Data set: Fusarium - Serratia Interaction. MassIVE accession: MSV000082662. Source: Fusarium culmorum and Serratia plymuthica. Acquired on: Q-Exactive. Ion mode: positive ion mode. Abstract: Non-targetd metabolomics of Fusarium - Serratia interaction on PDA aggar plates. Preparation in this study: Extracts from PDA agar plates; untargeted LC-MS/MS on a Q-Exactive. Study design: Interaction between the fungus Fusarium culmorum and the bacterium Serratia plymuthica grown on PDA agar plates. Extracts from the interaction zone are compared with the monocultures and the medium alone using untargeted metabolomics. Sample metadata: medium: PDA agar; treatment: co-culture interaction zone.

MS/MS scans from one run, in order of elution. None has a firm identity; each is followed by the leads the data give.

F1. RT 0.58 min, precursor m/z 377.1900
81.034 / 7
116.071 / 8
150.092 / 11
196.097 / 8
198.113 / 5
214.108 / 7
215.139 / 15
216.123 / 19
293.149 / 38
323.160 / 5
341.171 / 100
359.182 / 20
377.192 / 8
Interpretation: C16H29N2O8+; most likely C16H28N2O8 as [M+H]+. No structure assigned. Likely class: Carboxylic acids and derivatives.
Candidates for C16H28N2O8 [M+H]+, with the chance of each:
- CC(C)C(NCC(=O)C(O)C(O)C(O)CO)C(=O)N1CCCC1C(=O)O (in silico), p=12%
- something else, p=88%
Fragment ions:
- m/z 377.192 C16H29N2O8+ (precursor)
- m/z 359.182 C16H27N2O7+ loss of H2O
- m/z 341.171 C16H25N2O6+ loss of 2 H2O
- m/z 323.160 C16H23N2O5+ loss of 3 H2O
- m/z 293.149 C15H21N2O4+ loss of CH8O4
- m/z 216.123 C10H18NO4+ loss of C6H11NO4
- m/z 215.139 C10H19N2O3+ loss of C6H10O5
- m/z 214.108 C10H16NO4+ loss of C6H13NO4
- m/z 198.113 C10H16NO3+ loss of C6H13NO5
- m/z 196.097 C10H14NO3+ loss of C6H15NO5
- m/z 150.092 C9H12NO+
- m/z 116.071 C5H10NO2+
- m/z 81.034 C5H5O+

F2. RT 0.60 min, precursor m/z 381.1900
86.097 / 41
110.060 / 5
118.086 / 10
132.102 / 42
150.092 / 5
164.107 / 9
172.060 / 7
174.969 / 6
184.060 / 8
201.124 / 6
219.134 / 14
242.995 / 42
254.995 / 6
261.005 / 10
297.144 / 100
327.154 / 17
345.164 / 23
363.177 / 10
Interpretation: Best ion formula, uncertain: C15H29N2O9+. This scan alone may not settle the call.
Fragment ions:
- m/z 363.177 C15H27N2O8+ loss of H2O
- m/z 345.164 C15H25N2O7+ loss of 2 H2O
- m/z 327.154 C15H23N2O6+ loss of 3 H2O
- m/z 297.144 C14H21N2O5+ loss of CH8O4
- m/z 219.134 C9H19N2O4+ loss of C6H10O5
- m/z 201.124 C9H17N2O3+ loss of C6H12O6
- m/z 184.060 C8H10NO4+ loss of C7H19NO5
- m/z 172.060 C7H10NO4+
- m/z 164.107 C10H14NO+
- m/z 150.092 C9H12NO+
- m/z 132.102 C6H14NO2+
- m/z 118.086 C5H12NO2+
- m/z 110.060 C6H8NO+
- m/z 86.097 C5H12N+

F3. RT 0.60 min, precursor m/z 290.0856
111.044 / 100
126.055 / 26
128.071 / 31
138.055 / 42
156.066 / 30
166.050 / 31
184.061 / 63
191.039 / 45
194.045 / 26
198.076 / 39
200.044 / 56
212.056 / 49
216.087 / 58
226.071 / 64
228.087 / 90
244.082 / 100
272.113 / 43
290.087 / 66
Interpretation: Best ion formula, uncertain: C11H16NO8+.
Fragment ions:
- m/z 290.087 C11H16NO8+ (precursor)
- m/z 244.082 C10H14NO6+ loss of CH2O2
- m/z 228.087 C10H14NO5+ loss of CH2O3
- m/z 226.071 C10H12NO5+ loss of CH2O2 + H2O
- m/z 216.087 C9H14NO5+ loss of C2H2O3
- m/z 212.056 C9H10NO5+ loss of C2H6O3
- m/z 198.076 C9H12NO4+ loss of C2H4O4
- m/z 194.045 C9H8NO4+ loss of C2H8O4
- m/z 184.061 C8H10NO4+ loss of C3H6O4
- m/z 166.050 C8H8NO3+ loss of C3H8O5
- m/z 156.066 C7H10NO3+ loss of C4H6O5
- m/z 138.055 C7H8NO2+ loss of C4H8O6
- m/z 128.071 C6H10NO2+ loss of C5H6O6
- m/z 126.055 C6H8NO2+ loss of C5H8O6
- m/z 111.044 C6H7O2+ loss of C5H9NO6

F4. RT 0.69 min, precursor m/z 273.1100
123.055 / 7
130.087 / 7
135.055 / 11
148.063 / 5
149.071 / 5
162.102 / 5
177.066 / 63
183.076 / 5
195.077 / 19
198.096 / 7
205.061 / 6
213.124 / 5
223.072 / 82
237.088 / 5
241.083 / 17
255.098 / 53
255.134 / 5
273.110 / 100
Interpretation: Best ion formula, uncertain: C11H17N2O6+.
Fragment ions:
- m/z 273.110 C11H17N2O6+ (precursor)
- m/z 255.098 C11H15N2O5+ loss of H2O
- m/z 241.083 C10H13N2O5+ loss of CH4O
- m/z 237.088 C11H13N2O4+ loss of 2 H2O
- m/z 223.072 C10H11N2O4+ loss of CH6O2
- m/z 205.061 C10H9N2O3+ loss of CH8O3
- m/z 195.077 C9H11N2O3+ loss of C2H6O3
- m/z 183.076 C8H11N2O3+ loss of C3H6O3
- m/z 177.066 C9H9N2O2+ loss of C2H8O4
- m/z 149.071 C8H9N2O+ loss of C3H8O5
- m/z 135.055 C7H7N2O+ loss of C4H10O5
- m/z 130.087 C6H12NO2+ loss of C5H5NO4
- m/z 123.055 C6H7N2O+ loss of C5H10O5

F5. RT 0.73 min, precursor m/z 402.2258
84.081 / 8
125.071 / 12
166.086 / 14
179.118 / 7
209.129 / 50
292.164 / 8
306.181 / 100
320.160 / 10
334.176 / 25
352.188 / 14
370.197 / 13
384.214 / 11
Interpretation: Ranked ion formulas (unconfirmed): C18H32N3O7+ 0.10. Mass differences fit H2O to 384.214. Fragments with one fitting formula: 84.081 C5H10N+.

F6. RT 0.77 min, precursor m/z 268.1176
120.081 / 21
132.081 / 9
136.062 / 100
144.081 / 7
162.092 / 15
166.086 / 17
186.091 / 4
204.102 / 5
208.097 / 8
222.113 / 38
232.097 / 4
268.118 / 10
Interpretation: C13H18NO5+; most likely C13H17NO5 as [M+H]+. No structure assigned.

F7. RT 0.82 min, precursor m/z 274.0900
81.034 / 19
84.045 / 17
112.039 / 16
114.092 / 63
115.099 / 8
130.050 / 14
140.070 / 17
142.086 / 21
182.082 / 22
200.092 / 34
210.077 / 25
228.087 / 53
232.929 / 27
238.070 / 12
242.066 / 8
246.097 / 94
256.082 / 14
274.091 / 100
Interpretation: Best ion formula, uncertain: C11H16NO7+.
Fragment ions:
- m/z 274.091 C11H16NO7+ (precursor)
- m/z 256.082 C11H14NO6+ loss of H2O
- m/z 246.097 C10H16NO6+ loss of CO
- m/z 242.066 C10H12NO6+ loss of CH4O
- m/z 238.070 C11H12NO5+ loss of 2 H2O
- m/z 228.087 C10H14NO5+ loss of CH2O2
- m/z 210.077 C10H12NO4+ loss of CH2O2 + H2O
- m/z 200.092 C9H14NO4+ loss of C2H2O3
- m/z 182.082 C9H12NO3+ loss of C2H4O4
- m/z 142.086 C7H12NO2+ loss of C4H4O5
- m/z 140.070 C7H10NO2+ loss of C4H6O5
- m/z 130.050 C5H8NO3+ loss of C6H8O4
- m/z 114.092 C6H12NO+ loss of C5H4O6
- m/z 112.039 C5H6NO2+ loss of C6H10O5
- m/z 84.045 C4H6NO+ loss of C7H10O6
- m/z 81.034 C5H5O+ loss of C6H11NO6

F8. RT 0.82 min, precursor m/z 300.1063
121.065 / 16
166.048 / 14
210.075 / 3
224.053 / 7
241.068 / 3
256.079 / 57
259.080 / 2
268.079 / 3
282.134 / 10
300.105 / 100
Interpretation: C11H19NNaO7+; most likely C11H19NO7 as [M+Na]+. No structure assigned.
Fragment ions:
- m/z 300.105 C11H19NNaO7+ (precursor)
- m/z 268.079 C10H15NNaO6+ loss of CH4O
- m/z 256.079 C9H15NNaO6+ loss of C2H4O
- m/z 241.068 C9H14NaO6+ loss of C2H5NO
- m/z 224.053 C8H11NNaO5+ loss of C3H8O2
- m/z 210.075 C8H13NNaO4+ loss of C3H6O3
- m/z 166.048 C6H9NNaO3+ loss of C5H10O4
- m/z 121.065 C8H9O+ loss of C3H10NNaO6

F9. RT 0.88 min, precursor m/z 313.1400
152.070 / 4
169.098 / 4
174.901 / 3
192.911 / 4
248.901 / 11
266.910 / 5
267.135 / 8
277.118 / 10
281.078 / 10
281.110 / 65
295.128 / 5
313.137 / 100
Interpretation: Mass differences fit 2 H2O to 277.118, CH2O2 to 267.135.

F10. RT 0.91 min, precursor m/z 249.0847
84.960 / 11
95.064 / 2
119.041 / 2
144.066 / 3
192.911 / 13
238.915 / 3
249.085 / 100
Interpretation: The ion is C10H14N2NaO4+. Another ion of the same compound would help confirm this.

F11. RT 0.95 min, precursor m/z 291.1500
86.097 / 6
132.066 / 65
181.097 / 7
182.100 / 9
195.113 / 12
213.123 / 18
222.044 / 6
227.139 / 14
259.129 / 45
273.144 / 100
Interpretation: Fragments with one fitting formula: 132.066 C5H10NO3+, 86.097 C5H12N+.

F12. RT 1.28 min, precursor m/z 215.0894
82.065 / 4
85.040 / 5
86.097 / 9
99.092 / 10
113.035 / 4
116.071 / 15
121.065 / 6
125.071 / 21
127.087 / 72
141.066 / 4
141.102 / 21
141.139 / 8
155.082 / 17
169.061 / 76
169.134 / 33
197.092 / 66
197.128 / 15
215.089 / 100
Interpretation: Fragments with one fitting formula: 99.092 C5H11N2+, 85.040 C3H5N2O+.

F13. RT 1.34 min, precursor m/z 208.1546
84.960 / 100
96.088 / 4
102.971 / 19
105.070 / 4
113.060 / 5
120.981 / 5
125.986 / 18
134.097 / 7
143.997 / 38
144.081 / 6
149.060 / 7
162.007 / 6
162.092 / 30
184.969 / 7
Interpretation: Best ion formula, uncertain: C9H22NO4+. The call may need more than this one scan. Some main peaks are unassigned, so the spectrum may be mixed.

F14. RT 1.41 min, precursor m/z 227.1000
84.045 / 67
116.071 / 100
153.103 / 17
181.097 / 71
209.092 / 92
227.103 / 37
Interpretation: C10H15N2O4+; most likely C10H14N2O4 as [M+H]+. No structure assigned. Likely class: Carboxylic acids and derivatives.
Fragment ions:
- m/z 227.103 C10H15N2O4+ (precursor)
- m/z 209.092 C10H13N2O3+ loss of H2O
- m/z 181.097 C9H13N2O2+ loss of CH2O2
- m/z 153.103 C8H13N2O+ loss of C2H2O3
- m/z 116.071 C5H10NO2+ loss of C5H5NO2
- m/z 84.045 C4H6NO+ loss of C6H9NO3

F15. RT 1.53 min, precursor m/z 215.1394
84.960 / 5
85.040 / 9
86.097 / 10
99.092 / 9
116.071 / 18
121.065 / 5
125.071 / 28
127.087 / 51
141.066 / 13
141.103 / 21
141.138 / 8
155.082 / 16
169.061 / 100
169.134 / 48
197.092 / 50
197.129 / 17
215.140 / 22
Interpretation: Best ion formula, uncertain: C10H19N2O3+.
Candidates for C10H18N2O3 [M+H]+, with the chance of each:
- CC(C)CC1NC(=O)C(C(C)O)NC1=O, p=8%
- 3-butan-2-yl-6-(1-hydroxyethyl)piperazine-2,5-dione, CCC(C)C1NC(=O)C(C(C)O)NC1=O (in silico), p=3%
- something else, p=89%
Fragment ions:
- m/z 215.140 C10H19N2O3+ (precursor)
- m/z 197.129 C10H17N2O2+ loss of H2O
- m/z 169.134 C9H17N2O+ loss of CH2O2
- m/z 155.082 C7H11N2O2+ loss of C3H8O
- m/z 141.138 C8H17N2+ loss of C2H2O3
- m/z 141.103 C7H13N2O+ loss of C3H6O2
- m/z 141.066 C6H9N2O2+ loss of C4H10O
- m/z 127.087 C6H11N2O+ loss of C4H8O2
- m/z 125.071 C6H9N2O+ loss of C4H10O2
- m/z 121.065 C8H9O+ loss of C2H10N2O2
- m/z 116.071 C5H10NO2+ loss of C5H9NO
- m/z 99.092 C5H11N2+ loss of C5H8O3
- m/z 86.097 C5H12N+ loss of C5H7NO3
- m/z 85.040 C3H5N2O+ loss of C7H14O2

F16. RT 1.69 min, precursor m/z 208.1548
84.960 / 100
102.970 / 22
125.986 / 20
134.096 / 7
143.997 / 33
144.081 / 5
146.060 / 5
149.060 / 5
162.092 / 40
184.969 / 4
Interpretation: Best ion formula, uncertain: C9H22NO4+. The call may need more than this one scan. Some main peaks are unassigned, so the spectrum may be mixed.

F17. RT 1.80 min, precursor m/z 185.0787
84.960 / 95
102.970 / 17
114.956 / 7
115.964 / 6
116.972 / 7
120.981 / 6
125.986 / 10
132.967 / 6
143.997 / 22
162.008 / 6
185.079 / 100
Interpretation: Likely inorganic or metal-containing ion.

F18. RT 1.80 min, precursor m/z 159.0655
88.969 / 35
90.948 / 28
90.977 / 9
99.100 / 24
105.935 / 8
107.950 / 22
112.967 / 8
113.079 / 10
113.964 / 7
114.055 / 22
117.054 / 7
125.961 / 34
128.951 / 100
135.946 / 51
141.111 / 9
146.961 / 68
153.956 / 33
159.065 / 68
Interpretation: Likely inorganic or metal-containing ion.

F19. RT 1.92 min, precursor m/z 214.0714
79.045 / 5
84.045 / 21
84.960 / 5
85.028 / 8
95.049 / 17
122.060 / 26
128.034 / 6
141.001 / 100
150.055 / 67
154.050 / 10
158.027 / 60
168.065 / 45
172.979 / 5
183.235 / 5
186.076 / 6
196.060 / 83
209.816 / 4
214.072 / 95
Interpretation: The ion is C9H12NO5+.
Candidates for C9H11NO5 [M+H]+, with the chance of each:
- 2-(furan-2-ylamino)pentanedioic acid, O=C(O)CCC(Nc1ccco1)C(=O)O, p=14%
- 2-(but-2-ynoylamino)pentanedioic acid, CC#CC(=O)NC(CCC(=O)O)C(=O)O, p=4%
- something else, p=82%
Fragment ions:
- m/z 214.072 C9H12NO5+ (precursor)
- m/z 196.060 C9H10NO4+ loss of H2O
- m/z 186.076 C8H12NO4+ loss of CO
- m/z 168.065 C8H10NO3+ loss of CH2O2
- m/z 154.050 C7H8NO3+ loss of C2H4O2
- m/z 150.055 C8H8NO2+ loss of CH2O2 + H2O
- m/z 128.034 C5H6NO3+ loss of C4H6O2
- m/z 122.060 C7H8NO+ loss of C2H4O4
- m/z 95.049 C6H7O+ loss of C3H5NO4
- m/z 85.028 C4H5O2+ loss of C5H7NO3
- m/z 84.045 C4H6NO+ loss of C5H6O4

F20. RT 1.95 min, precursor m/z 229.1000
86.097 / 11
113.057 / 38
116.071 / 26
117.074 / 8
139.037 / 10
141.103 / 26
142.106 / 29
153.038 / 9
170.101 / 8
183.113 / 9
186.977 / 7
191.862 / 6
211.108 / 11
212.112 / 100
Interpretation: Fragments with one fitting formula: 116.071 C5H10NO2+, 86.097 C5H12N+.

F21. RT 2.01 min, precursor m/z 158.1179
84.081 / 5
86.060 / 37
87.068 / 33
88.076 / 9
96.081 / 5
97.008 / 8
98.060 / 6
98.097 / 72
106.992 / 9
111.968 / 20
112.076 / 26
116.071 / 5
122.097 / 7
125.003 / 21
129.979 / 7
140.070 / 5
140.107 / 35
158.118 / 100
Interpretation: C8H16NO2+; most likely C8H15NO2 as [M+H]+. No structure assigned.
Fragment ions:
- m/z 158.118 C8H16NO2+ (precursor)
- m/z 140.107 C8H14NO+ loss of H2O
- m/z 122.097 C8H12N+ loss of 2 H2O
- m/z 116.071 C5H10NO2+ loss of C3H6
- m/z 112.076 C6H10NO+ loss of C2H6O
- m/z 98.097 C6H12N+ loss of C2H4O2
- m/z 98.060 C5H8NO+ loss of C3H8O
- m/z 96.081 C6H10N+ loss of C2H6O2
- m/z 88.076 C4H10NO+ loss of C4H6O
- m/z 86.060 C4H8NO+ loss of C4H8O
- m/z 84.081 C5H10N+ loss of C3H6O2

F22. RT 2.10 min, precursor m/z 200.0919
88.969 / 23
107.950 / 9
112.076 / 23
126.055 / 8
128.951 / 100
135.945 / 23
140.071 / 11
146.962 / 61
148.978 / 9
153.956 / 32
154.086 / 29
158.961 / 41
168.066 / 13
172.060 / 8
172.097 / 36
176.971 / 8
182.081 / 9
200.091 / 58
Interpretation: The ion is C9H14NO4+. Some main peaks are unassigned, so the spectrum may be mixed.

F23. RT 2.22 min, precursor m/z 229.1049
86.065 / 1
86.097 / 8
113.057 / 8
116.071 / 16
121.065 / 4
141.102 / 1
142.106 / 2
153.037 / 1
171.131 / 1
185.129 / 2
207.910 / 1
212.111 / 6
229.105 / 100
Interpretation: Fragments with one fitting formula: 86.097 C5H12N+. Often a marker: 86.097 (leucine or isoleucine immonium); isomers are possible.

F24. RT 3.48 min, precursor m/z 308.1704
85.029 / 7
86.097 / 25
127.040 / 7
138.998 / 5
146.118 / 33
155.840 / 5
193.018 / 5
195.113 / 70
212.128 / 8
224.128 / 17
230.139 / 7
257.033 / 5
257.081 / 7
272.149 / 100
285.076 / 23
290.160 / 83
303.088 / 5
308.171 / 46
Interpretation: C13H26NO7+; most likely C13H25NO7 as [M+H]+. No structure assigned.
Fragment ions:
- m/z 308.171 C13H26NO7+ (precursor)
- m/z 290.160 C13H24NO6+ loss of H2O
- m/z 272.149 C13H22NO5+ loss of 2 H2O
- m/z 230.139 C11H20NO4+ loss of C2H6O3
- m/z 224.128 C12H18NO3+ loss of CH8O4
- m/z 212.128 C11H18NO3+ loss of C2H8O4
- m/z 146.118 C7H16NO2+ loss of C6H10O5
- m/z 127.040 C6H7O3+ loss of C7H19NO4
- m/z 86.097 C5H12N+
- m/z 85.029 C4H5O2+

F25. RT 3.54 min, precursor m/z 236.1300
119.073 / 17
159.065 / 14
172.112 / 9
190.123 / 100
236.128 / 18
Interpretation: C13H18NO3+; most likely C13H17NO3 as [M+H]+. No structure assigned.
Candidates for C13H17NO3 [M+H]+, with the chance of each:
- CCc1ccccc1OC(=O)C1CC(O)CN1, p=11%
- something else, p=89%
Fragment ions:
- m/z 236.128 C13H18NO3+ (precursor)
- m/z 190.123 C12H16NO+ loss of CH2O2
- m/z 172.112 C12H14N+ loss of CH2O2 + H2O
- m/z 119.073 C8H9N+•
